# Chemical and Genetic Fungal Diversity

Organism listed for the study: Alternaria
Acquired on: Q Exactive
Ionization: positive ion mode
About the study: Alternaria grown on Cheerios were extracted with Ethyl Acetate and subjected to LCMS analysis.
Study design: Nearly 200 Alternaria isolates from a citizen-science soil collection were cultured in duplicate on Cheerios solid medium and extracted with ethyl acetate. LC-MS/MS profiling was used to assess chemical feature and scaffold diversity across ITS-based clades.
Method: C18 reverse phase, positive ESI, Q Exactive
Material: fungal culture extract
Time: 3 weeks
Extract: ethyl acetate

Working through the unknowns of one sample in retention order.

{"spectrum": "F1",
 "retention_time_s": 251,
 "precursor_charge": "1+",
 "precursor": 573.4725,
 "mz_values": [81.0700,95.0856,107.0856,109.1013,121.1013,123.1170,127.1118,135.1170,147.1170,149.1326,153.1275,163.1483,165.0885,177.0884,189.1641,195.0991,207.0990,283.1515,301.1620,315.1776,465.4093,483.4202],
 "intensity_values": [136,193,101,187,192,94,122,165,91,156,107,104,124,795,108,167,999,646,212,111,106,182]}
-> By mass alone: 163.1483 C12H19+, 153.1275 C10H17O+, 149.1326 C11H17+, 147.1170 C11H15+, 135.1170 C10H15+, 127.1118 C8H15O+, 123.1170 C9H15+, 121.1013 C9H13+, 109.1013 C8H13+, 107.0856 C8H11+, 95.0856 C7H11+, 81.0700 C6H9+.

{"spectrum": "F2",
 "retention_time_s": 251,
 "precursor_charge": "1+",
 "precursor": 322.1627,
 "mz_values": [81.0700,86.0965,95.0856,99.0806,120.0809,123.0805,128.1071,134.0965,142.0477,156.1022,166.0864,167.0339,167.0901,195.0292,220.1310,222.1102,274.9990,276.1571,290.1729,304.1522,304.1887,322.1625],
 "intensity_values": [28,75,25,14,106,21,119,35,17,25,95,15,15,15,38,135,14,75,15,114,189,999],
 "label": ["C6H9+","C5H12N+","C7H11+","C6H11O+","C8H10N+","C8H11O+","C7H14NO+","C9H12N+","C4H9NNaO3+","C8H14NO2+","C9H12NO2+","C8H7O4+","","","C11H19NNaO2+","C10H17NNaO3+","","C14H23NNaO3+","","C15H23NNaO4+","","precursor"]}
-> Tentative composition C15H25NNaO5+. Another ion of the same compound would help confirm this. Estimated probability 0.61.

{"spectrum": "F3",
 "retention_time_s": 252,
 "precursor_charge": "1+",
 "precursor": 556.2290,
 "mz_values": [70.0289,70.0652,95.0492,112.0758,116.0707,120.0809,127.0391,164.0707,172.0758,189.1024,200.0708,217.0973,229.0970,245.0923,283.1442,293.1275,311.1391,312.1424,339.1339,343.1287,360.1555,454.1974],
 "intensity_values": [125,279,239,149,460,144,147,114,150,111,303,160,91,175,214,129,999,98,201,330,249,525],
 "label": ["C3H4NO+","C4H8N+","C6H7O+","C6H10NO+","C5H10NO2+","C8H10N+","C6H7O3+","C9H10NO2+","C11H10NO+","C11H13N2O+","C12H10NO2+","C12H13N2O2+","C13H13N2O2+","C13H13N2O3+","C17H19N2O2+","","C18H19N2O3+","","C19H19N2O4+","C18H19N2O5+","C18H22N3O5+","C24H28N3O6+"]}
-> Ion C28H34N3O9+, likely [M+H]+ of C28H33N3O9; structure open. A better scan would help confirm this. Estimated probability 0.80.

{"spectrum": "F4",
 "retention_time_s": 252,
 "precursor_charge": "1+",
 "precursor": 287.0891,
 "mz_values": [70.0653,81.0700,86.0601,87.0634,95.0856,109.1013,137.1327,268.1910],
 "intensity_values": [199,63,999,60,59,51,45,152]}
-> By mass alone: 109.1013 C8H13+, 95.0856 C7H11+, 86.0601 C4H8NO+, 81.0700 C6H9+, 70.0653 C4H8N+. Possible markers: 70.0653 (proline immonium).

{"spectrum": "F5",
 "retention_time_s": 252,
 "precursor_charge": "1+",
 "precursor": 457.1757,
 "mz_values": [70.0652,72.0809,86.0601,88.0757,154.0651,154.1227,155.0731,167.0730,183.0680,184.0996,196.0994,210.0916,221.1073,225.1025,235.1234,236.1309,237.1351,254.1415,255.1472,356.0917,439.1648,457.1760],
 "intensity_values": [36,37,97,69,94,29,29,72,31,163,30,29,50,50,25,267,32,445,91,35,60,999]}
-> Ranked ion formulas (unconfirmed): C27H25N2O5+ (97% of fragment height). If right, neutral C27H24N2O5, [M+H]+. If C27H25N2O5+: peaks explained: 439.1648 C27H23N2O4+, 356.0917 C22H14NO4+, 235.1234 C16H15N2+, 225.1025 C14H13N2O+, 221.1073 C15H13N2+, 210.0916 C14H12NO+, 154.1227 C9H16NO+, 154.0651 C11H8N+, 88.0757 C4H10NO+, 86.0601 C4H8NO+, 72.0809 C4H10N+, 70.0652 C4H8N+. Precursor loses H2O to 439.1648.

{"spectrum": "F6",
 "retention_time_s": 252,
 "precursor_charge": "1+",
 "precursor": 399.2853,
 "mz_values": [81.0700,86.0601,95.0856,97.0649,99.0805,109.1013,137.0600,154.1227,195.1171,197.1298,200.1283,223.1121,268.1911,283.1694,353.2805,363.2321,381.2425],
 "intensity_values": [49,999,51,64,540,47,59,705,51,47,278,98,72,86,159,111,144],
 "label": ["C6H9+","C4H8NO+","C7H11+","C6H9O+","C6H11O+","C8H13+","C8H9O2+","C9H16NO+","C15H15+","","C10H18NO3+","","C15H26NO3+","","C20H37N2O3+","",""]}
-> Ion C21H39N2O5+, likely [M+H]+ of C21H38N2O5; structure open. Estimated probability 0.85.

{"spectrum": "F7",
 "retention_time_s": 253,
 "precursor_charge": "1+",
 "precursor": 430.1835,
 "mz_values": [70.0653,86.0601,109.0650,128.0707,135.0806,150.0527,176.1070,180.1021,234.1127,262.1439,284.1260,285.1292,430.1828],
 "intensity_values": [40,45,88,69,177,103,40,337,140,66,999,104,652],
 "label": ["C4H8N+","C4H8NO+","C7H9O+","C6H10NO2+","C9H11O+","C6H9NNaO2+","C11H14NO+","C10H14NO2+","C13H16NO3+","C15H20NO3+","C15H19NNaO3+","","precursor"]}
-> Ion C21H29NNaO7+, likely [M+Na]+ of C21H29NO7; structure open. Estimated probability 0.77.

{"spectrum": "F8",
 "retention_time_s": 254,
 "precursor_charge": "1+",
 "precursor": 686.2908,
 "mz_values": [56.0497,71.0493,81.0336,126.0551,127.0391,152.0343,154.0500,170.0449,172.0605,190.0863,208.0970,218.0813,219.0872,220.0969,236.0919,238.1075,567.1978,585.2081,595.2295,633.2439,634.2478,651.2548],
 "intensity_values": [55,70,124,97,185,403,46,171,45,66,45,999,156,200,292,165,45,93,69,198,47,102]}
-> Ranked ion formulas (unconfirmed): C46H40NO5+ (92% of fragment height); C34H44N3O12+ (92% of fragment height). Precursor loses H2O + NH3 to 651.2548. By mass alone: 170.0449 C7H8NO4+, 127.0391 C6H7O3+, 126.0551 C6H8NO2+, 81.0336 C5H5O+, 71.0493 C4H7O+, 56.0497 C3H6N+.

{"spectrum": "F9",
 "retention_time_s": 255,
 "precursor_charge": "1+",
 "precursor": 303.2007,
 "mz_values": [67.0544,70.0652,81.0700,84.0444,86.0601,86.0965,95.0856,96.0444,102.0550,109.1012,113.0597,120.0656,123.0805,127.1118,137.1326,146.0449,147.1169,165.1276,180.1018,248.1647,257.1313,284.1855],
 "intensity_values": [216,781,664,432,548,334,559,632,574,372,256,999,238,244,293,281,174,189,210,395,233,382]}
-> By mass alone: 137.1326 C10H17+, 127.1118 C8H15O+, 120.0656 C4H10NO3+, 113.0597 C6H9O2+, 109.1012 C8H13+, 102.0550 C4H8NO2+, 96.0444 C5H6NO+, 95.0856 C7H11+, 86.0965 C5H12N+, 86.0601 C4H8NO+, 84.0444 C4H6NO+, 81.0700 C6H9+, 70.0652 C4H8N+, 67.0544 C5H7+. Possible markers: 86.0965 (leucine or isoleucine immonium), 84.0444 (glutamate or glutamine fragment), 70.0652 (proline immonium).

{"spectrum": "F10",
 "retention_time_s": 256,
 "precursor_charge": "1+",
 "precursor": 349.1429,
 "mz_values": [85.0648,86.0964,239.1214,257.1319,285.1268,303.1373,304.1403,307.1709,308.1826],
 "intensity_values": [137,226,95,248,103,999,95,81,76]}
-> Ranked ion formulas (unconfirmed): C14H25N2O6S+ (79% of fragment height). If right, neutral C14H24N2O6S, [M+H]+. If C14H25N2O6S+: fragments: 303.1373 C13H23N2O4S+, 285.1268 C13H21N2O3S+, 257.1319 C12H21N2O2S+, 239.1214 C12H19N2OS+, 86.0964 C5H12N+, 85.0648 C5H9O+. Precursor loses CH2O2 to 303.1373, CH2O2 + H2O to 285.1268.

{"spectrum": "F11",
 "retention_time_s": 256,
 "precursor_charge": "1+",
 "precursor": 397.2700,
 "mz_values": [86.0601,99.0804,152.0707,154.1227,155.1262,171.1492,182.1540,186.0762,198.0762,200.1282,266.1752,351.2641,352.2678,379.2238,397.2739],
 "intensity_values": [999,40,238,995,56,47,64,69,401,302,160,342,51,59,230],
 "label": ["C4H8NO+","C6H11O+","C8H10NO2+","C9H16NO+","","C9H19N2O+","C11H20NO+","C8H12NO4+","C9H12NO4+","C10H18NO3+","C15H24NO3+","C20H35N2O3+","","","precursor"]}
-> Tentative composition C21H37N2O5+. Estimated probability 0.78.

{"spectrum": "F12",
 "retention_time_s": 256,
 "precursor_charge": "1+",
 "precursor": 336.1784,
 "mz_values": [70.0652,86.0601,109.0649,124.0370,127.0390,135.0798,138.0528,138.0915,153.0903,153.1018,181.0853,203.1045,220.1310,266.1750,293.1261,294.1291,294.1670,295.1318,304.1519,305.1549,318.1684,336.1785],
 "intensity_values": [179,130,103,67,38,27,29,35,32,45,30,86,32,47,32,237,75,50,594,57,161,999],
 "label": ["C4H8N+","C4H8NO+","C7H9O+","C4H7NNaO2+","C6H7O3+","C9H11O+","C5H9NNaO2+","C8H12NO+","C9H13O2+","","C10H13O3+","C11H16NaO2+","C11H19NNaO2+","C15H24NO3+","","","C14H25NNaO4+","","C15H23NNaO4+","","C16H25NNaO4+","precursor"]}
-> Tentative composition C16H27NNaO5+. Another ion of the same compound would help confirm this. Estimated probability 0.72.

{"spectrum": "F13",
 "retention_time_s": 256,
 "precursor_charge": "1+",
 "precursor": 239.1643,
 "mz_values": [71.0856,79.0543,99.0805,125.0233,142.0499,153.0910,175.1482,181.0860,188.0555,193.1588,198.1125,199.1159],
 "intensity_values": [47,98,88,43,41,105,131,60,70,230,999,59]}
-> Tentative composition C14H23O3+. Some main peaks are unassigned, so the spectrum may be mixed.

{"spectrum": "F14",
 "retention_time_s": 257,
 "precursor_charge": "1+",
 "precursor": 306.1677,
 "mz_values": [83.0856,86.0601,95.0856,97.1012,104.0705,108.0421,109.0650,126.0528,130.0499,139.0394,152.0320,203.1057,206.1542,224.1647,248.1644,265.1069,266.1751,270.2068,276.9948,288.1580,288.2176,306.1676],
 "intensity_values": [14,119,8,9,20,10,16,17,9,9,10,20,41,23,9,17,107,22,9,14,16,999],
 "label": ["C6H11+","C4H8NO+","C7H11+","C7H13+","C4H10NO2+","C4H7NNaO+","C7H9O+","C4H9NNaO2+","C5H8NO3+","C7H7O3+","C5H7NNaO3+","","C13H20NO+","C13H22NO2+","C15H22NO2+","","C15H24NO3+","","","C15H23NNaO3+","","precursor"]}
-> Tentative composition C15H25NNaO4+. Estimated probability 0.57.

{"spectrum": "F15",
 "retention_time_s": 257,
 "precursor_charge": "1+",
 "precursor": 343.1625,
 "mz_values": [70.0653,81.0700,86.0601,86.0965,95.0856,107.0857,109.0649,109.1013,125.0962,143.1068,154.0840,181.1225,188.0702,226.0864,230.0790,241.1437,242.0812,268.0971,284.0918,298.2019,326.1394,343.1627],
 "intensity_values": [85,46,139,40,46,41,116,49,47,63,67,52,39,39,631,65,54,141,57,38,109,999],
 "label": ["C4H8N+","C6H9+","C4H8NO+","C5H12N+","C7H11+","C8H11+","C7H9O+","C8H13+","C8H13O+","C8H15O2+","C6H13NNaO2+","C11H17O2+","C11H10NO2+","C14H12NO2+","C11H13NNaO3+","C13H21O4+","C14H12NO3+","","","","","precursor"]}
-> Tentative composition C17H24N2NaO4+. Estimated probability 0.57.

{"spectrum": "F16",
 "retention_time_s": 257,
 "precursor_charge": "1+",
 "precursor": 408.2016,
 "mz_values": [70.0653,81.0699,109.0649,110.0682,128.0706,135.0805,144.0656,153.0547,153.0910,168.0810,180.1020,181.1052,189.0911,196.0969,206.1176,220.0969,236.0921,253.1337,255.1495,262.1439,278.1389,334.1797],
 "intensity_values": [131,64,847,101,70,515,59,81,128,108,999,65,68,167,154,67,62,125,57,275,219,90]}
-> Ranked ion formulas (unconfirmed): C21H30NO7+ (85% of fragment height). If C21H30NO7+: assigned ions: 278.1389 C15H20NO4+, 262.1439 C15H20NO3+, 236.0921 C12H14NO4+, 220.0969 C12H14NO3+, 206.1176 C12H16NO2+, 196.0969 C10H14NO3+, 189.0911 C12H13O2+, 180.1020 C10H14NO2+, 168.0810 C12H10N+, 153.0910 C9H13O2+, 153.0547 C8H9O3+, 135.0805 C9H11O+, 109.0649 C7H9O+, 81.0699 C6H9+. Precursor loses C6H10O4 to 262.1439.

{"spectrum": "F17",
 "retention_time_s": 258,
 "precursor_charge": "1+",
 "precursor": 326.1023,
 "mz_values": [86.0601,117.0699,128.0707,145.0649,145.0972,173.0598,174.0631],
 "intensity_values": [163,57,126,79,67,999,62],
 "label": ["C4H8NO+","C9H9+","C6H10NO2+","C10H9O+","","C11H9O2+",""]}
-> Tentatively Avenanthramide O, O=C(C=CC=Cc1ccc(O)cc1)Nc1ccc(O)cc1C(=O)O (C18H15NO5, [M+H]+). Estimated probability 0.61.
Chance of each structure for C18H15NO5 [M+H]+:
- Avenanthramide O, O=C(C=CC=Cc1ccc(O)cc1)Nc1ccc(O)cc1C(=O)O 61%
- none of these 39%

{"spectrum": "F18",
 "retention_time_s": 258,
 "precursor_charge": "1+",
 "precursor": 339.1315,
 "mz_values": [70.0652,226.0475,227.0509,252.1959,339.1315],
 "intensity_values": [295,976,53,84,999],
 "label": ["C4H8N+","C11H9NNaO3+","","","precursor"]}
-> Tentative composition C17H20N2NaO4+. Estimated probability 0.51.

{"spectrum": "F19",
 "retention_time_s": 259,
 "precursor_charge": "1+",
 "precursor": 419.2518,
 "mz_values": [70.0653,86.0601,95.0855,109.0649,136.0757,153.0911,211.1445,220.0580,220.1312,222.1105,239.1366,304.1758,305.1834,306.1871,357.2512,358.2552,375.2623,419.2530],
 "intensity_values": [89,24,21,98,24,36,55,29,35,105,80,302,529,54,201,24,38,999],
 "label": ["C4H8N+","C4H8NO+","C7H11+","C7H9O+","C8H10NO+","C9H13O2+","C11H19N2O2+","C9H11NNaO4+","C11H19NNaO2+","C10H17NNaO3+","C10H20N2NaO3+","C15H25N2NaO3+•","C15H26N2NaO3+","","C20H34N2NaO2+","","C20H36N2NaO3+","precursor"]}
-> Ion C21H36N2NaO5+, likely [M+Na]+ of C21H36N2O5; structure open. Estimated probability 0.85.

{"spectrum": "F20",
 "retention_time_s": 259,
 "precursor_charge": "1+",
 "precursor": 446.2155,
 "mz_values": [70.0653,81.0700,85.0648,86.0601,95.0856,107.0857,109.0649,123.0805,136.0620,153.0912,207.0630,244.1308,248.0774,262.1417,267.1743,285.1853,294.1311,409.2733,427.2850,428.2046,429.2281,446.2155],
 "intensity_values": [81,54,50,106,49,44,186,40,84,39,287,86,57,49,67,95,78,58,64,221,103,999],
 "label": ["C4H8N+","C6H9+","C5H9O+","C4H8NO+","C7H11+","C8H11+","C7H9O+","C8H11O+","","C9H13O2+","C9H12NaO4+","C13H19NNaO2+","C9H14NO7+","C13H21NNaO3+","C19H23O+","C19H25O2+","C13H21NNaO5+","","","C22H31NNaO6+","","precursor"]}
-> Tentative composition C22H33NNaO7+. Estimated probability 0.57.

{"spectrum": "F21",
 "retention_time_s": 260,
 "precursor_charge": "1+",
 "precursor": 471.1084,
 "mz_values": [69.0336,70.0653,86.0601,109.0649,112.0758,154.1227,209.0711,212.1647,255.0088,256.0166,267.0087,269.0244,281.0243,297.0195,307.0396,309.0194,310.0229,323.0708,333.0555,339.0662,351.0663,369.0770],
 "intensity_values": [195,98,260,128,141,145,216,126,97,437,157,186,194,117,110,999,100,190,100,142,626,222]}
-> Likely metal adduct ion. Estimated probability 0.58.

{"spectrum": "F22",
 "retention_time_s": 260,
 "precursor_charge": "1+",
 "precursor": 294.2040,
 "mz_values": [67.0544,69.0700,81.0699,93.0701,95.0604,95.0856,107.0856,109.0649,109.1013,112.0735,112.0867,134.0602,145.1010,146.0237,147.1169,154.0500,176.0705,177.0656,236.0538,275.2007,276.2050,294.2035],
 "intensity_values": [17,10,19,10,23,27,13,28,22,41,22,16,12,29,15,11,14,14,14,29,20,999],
 "label": ["C5H7+","C5H9+","C6H9+","C7H9+","","C7H11+","C8H11+","C7H9O+","C8H13+","C4H11NNaO+","","","C11H13+","","C11H15+","","","","","","","precursor"]}
-> Ion C15H29NNaO3+, likely [M+Na]+ of C15H29NO3; structure open. Another ion of the same compound would help confirm this. Estimated probability 0.90.
